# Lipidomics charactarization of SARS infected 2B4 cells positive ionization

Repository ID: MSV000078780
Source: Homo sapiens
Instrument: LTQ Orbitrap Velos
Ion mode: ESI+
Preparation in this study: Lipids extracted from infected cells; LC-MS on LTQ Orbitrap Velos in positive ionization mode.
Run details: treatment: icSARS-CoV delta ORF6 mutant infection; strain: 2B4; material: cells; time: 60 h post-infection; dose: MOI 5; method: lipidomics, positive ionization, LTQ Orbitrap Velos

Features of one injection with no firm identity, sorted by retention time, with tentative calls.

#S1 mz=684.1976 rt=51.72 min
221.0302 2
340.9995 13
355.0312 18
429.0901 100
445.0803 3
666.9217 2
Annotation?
Likely siloxane background ion. A better scan would help confirm this.

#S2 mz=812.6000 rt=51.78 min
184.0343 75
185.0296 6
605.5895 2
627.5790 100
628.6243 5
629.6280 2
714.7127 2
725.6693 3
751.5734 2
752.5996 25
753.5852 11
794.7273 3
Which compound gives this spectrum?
Tentative composition C46H85NO8P+. The selected precursor is its M+2 isotope peak.

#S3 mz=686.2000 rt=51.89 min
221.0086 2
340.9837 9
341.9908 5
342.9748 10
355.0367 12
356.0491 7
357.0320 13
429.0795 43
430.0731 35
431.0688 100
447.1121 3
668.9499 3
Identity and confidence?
Tentative formulas, best first: C31H37NNaO15+, score 0.31.

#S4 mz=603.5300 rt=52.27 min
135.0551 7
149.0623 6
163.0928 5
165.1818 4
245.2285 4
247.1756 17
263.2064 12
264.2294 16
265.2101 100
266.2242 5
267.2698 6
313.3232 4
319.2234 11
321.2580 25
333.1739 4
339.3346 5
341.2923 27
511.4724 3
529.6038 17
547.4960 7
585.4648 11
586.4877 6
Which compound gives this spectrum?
Tentative composition C39H71O4+.

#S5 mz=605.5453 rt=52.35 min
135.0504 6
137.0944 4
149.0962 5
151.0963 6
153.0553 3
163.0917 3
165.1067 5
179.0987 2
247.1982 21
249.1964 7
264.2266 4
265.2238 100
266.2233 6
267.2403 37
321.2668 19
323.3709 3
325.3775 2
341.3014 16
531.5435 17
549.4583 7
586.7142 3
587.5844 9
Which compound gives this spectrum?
Tentative composition C39H73O4+. A better scan would help confirm this.

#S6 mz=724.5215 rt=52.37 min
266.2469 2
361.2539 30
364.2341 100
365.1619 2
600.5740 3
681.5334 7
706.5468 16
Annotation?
Tentative composition C41H75NO7P+. A better scan would help confirm this.

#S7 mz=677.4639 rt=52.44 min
184.0722 4
370.8573 2
383.1382 8 C22H24O4P+
439.2002 18 C26H32O4P+
453.2210 2
495.2654 3
509.2774 30 C31H42O4P+
565.3398 100 C35H50O4P+
621.4012 11 C39H58O4P+
Identity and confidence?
Tentative composition C43H66O4P+.

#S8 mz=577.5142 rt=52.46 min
123.0552 5
135.0312 9
137.0181 6
149.0617 7
151.0894 7
163.1677 4
165.1165 6
221.2570 5
237.2164 12
239.1782 54 C18H23+
247.2262 23
265.2139 100 C17H29O2+
267.2905 3
303.2251 4
313.3098 4
321.2441 29
341.3058 6
503.5676 18
521.4323 11
559.5661 10
560.5242 4
569.0813 7
Best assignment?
Tentative composition C37H69O4+.
